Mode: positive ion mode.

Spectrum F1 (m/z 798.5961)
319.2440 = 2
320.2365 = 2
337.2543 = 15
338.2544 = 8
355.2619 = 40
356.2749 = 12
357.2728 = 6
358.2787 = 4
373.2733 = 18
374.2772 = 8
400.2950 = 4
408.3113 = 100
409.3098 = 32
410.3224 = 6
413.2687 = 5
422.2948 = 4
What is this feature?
[2M+NH4]+ of C24H38O4; a weak lead is 7alpha-hydroxy-3-oxo-5beta-cholan-24-oate, CC(CCC(=O)O)C1CCC2C3C(O)CC4CC(=O)CCC4(C)C3CCC12C or something close to it. Another ion of the same compound would help confirm this. Estimated probability 0.64. RT 1238 s.

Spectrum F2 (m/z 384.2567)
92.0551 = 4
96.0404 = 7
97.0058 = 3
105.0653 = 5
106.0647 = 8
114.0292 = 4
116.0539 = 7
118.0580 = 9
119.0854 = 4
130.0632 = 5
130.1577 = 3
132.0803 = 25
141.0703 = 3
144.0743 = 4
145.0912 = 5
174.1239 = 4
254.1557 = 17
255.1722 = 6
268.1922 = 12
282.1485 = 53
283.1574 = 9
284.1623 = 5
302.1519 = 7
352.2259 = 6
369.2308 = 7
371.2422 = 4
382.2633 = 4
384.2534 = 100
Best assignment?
Ion formula probably C24H34NO3+. Estimated probability 0.56. RT 1751 s.
Ranked candidates for C24H33NO3 [M+H]+: Denaverine, CCC(CC)COC(C(=O)OCCN(C)C)(c1ccccc1)c1ccccc1 (47%); not listed (53%)

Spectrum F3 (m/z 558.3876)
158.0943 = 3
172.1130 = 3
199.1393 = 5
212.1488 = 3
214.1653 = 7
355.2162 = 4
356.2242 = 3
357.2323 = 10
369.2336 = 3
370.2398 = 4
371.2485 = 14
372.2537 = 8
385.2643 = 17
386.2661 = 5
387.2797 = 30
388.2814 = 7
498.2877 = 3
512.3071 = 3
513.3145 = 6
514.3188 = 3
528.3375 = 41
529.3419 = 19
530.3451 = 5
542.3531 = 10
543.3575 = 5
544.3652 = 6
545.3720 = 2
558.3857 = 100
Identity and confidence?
Ion formula probably C39H48N3+. Estimated probability 0.65. RT 1809 s.

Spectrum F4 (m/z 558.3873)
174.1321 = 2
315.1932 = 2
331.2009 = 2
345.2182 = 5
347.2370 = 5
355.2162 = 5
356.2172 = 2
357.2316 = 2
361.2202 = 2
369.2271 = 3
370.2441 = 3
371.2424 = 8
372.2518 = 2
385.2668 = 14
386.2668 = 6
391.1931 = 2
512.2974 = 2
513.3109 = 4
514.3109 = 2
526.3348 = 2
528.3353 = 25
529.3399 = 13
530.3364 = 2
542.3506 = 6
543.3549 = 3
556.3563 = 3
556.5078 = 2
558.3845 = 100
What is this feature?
Ion formula probably C39H48N3+. Estimated probability 0.65. RT 1748 s.

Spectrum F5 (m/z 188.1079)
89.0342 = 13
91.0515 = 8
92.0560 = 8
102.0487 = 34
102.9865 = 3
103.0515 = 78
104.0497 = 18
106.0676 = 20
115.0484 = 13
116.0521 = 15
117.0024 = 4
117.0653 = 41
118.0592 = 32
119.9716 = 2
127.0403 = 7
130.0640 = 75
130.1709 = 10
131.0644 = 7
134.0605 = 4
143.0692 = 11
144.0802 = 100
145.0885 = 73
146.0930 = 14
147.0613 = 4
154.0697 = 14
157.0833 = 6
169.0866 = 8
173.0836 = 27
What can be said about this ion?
Likely formula C12H13NO ([M+H]+, ion C12H14NO+). Estimated probability 0.81. RT 1721 s.
Ranked candidates for C12H13NO [M+H]+: 5-(5-methyl-2-furyl)-2,3-dihydro-1H-pyrrolizine, Cc1ccc(-c2ccc3n2CCC3)o1 (30%); 6-methoxy-1,4-dimethylisoquinoline, COc1ccc2c(C)ncc(C)c2c1 (6%); not listed (64%)

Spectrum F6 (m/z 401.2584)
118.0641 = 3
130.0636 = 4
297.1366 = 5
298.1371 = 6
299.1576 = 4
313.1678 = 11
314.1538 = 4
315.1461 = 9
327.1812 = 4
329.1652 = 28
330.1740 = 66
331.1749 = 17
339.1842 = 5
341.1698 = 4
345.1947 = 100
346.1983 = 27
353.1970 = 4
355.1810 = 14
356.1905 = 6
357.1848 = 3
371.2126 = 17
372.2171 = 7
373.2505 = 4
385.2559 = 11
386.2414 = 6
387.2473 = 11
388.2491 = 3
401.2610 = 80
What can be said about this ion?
Ion formula probably C27H33N2O+. Estimated probability 0.51. RT 1832 s.

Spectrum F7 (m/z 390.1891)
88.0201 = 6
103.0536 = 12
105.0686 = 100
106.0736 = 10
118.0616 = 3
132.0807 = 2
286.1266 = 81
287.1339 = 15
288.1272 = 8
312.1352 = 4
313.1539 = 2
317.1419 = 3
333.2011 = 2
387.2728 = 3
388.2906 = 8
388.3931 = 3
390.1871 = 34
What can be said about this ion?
Ion formula probably C25H28NOS+. Estimated probability 0.61. RT 1658 s.

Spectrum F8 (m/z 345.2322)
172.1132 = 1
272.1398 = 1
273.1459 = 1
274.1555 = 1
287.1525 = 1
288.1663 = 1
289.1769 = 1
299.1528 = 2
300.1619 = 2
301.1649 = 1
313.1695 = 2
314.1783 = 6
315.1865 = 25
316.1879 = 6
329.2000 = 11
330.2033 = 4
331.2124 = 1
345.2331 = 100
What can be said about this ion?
Ion formula probably C24H29N2+. Estimated probability 0.66. RT 1742 s.
Ranked candidates for C24H28N2 [M+H]+: CC1=CC(C)(C)Nc2ccc(-c3ccc4c(c3)C(C)=CC(C)(C)N4)cc21 (9%); 2-tert-butyl-6-[3-(6-tert-butyl-2-pyridinyl)phenyl]pyridine, CC(C)(C)c1cccc(-c2cccc(-c3cccc(C(C)(C)C)n3)c2)n1 (4%); not listed (87%)

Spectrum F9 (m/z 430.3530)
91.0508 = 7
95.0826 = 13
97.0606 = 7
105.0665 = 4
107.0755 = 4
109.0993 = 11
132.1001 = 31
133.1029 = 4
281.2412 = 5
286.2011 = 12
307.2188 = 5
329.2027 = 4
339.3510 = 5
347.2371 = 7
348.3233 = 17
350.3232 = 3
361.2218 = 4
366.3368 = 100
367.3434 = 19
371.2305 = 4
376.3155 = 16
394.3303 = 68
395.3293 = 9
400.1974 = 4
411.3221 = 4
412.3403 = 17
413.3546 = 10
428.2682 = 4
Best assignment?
Ion formula probably C24H48NO5+. Estimated probability 0.67. RT 1295 s.

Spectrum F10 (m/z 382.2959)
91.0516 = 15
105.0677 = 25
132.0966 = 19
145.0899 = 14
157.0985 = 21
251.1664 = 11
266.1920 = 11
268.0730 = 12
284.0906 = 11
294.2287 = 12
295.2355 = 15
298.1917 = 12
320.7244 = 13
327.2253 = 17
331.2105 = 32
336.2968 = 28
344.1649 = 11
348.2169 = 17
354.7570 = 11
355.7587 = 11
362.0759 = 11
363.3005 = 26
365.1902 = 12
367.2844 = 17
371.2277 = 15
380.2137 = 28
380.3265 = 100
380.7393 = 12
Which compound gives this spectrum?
Ion formula probably C22H40NO4+. Some main peaks are unassigned, so the spectrum may be mixed. RT 1240 s.

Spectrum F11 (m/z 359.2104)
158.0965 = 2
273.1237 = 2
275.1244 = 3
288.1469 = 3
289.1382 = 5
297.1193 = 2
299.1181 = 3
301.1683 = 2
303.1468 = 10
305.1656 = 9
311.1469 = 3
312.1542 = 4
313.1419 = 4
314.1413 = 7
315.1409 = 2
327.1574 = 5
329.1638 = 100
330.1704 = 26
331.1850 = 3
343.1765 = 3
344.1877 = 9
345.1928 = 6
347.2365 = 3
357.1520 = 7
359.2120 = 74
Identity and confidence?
Ion formula probably C24H27N2O+. Estimated probability 0.68. RT 1806 s.

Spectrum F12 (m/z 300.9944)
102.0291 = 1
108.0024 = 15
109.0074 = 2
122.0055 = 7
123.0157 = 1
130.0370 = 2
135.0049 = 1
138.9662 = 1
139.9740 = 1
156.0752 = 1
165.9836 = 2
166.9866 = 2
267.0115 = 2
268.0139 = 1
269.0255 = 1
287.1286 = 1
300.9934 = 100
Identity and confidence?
Ion formula probably C14H9N2S3+. Estimated probability 0.51. RT 1515 s.
Ranked candidates for C14H8N2S3 [M+H]+: 2-(1,3-benzothiazol-2-ylsulfanyl)-1,3-benzothiazole, c1ccc2sc(Sc3nc4ccccc4s3)nc2c1 (24%); N#CC(=Cc1cccs1)Sc1nc2ccccc2s1 (6%); 1-isothiocyanato-4-(4-isothiocyanatophenyl)sulfanylbenzene, S=C=Nc1ccc(Sc2ccc(N=C=S)cc2)cc1 (6%); not listed (64%)

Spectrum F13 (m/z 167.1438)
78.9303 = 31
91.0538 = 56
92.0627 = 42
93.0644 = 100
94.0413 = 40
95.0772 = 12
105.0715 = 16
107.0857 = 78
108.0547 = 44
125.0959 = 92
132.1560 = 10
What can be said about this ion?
Likely formula C11H18O ([M+H]+, ion C11H19O+). Estimated probability 0.74. RT 1262 s.
Ranked candidates for C11H18O [M+H]+: Nopol, CC1(C)C2CC=C(CCO)C1C2 (35%); 4-methyl-6-[(E)-pent-2-en-2-yl]-3,6-dihydro-2H-pyran, CCC=C(C)C1C=C(C)CCO1 (5%); not listed (60%)

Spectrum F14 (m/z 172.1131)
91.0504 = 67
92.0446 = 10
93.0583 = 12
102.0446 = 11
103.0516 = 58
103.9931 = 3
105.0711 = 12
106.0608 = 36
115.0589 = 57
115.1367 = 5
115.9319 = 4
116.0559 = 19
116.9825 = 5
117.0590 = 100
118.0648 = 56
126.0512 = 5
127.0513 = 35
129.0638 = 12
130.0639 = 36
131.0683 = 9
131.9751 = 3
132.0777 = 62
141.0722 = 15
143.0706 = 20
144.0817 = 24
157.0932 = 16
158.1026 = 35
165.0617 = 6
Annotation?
Likely formula C12H13N ([M+H]+, ion C12H14N+). Some main peaks are unassigned, so the spectrum may be mixed. RT 1775 s.

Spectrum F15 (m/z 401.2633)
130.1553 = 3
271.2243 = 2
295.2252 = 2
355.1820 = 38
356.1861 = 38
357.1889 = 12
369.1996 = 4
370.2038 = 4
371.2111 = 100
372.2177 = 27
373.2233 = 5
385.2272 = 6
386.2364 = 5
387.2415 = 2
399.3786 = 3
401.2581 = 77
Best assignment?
Ion formula probably C27H33N2O+. Estimated probability 0.58. RT 1541 s.

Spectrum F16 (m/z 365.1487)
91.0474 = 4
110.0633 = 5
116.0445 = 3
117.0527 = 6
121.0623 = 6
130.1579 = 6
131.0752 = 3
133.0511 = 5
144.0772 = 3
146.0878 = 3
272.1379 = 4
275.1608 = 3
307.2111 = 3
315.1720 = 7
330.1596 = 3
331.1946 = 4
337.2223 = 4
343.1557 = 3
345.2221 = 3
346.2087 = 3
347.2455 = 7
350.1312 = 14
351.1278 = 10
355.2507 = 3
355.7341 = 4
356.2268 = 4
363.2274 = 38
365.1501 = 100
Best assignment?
Ion formula probably C21H21N2O4+. This scan alone may not settle the call. RT 1386 s.

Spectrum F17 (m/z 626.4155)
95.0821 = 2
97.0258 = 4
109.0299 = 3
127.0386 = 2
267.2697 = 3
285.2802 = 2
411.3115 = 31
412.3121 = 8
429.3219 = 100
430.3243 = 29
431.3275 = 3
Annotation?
Ion formula probably C30H60NO12+. Estimated probability 0.59. RT 1559 s.

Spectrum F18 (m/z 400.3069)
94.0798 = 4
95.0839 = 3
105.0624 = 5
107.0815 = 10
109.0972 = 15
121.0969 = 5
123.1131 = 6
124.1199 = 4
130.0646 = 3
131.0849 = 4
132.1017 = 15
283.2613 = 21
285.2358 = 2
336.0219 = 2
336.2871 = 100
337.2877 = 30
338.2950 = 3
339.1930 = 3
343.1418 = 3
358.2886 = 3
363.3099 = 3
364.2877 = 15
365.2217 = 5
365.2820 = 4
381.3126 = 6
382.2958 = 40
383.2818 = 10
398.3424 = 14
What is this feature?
Ion formula probably C22H42NO5+. Estimated probability 0.88. RT 1240 s.

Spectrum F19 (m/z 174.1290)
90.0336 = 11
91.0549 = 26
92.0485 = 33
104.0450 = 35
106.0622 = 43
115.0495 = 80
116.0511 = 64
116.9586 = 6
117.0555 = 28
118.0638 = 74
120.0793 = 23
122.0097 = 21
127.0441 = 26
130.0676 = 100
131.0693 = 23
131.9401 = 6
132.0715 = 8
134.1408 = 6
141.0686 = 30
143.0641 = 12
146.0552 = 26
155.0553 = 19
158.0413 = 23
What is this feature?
Ion formula probably C12H16N+. This scan alone may not settle the call. Some main peaks are unassigned, so the spectrum may be mixed. RT 1391 s.

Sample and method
Organism: Bacteria (unidentified marine isolate)
MS platform: micrOTOF-Q II
Preparation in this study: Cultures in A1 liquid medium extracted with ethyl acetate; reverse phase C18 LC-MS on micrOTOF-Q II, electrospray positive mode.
Medium: A1 liquid medium
Method: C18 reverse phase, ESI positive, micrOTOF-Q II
Setting: cnidarian-associated
Extract: ethyl acetate
Insecticidal activity class: C
Material: bacterial culture extract
Title: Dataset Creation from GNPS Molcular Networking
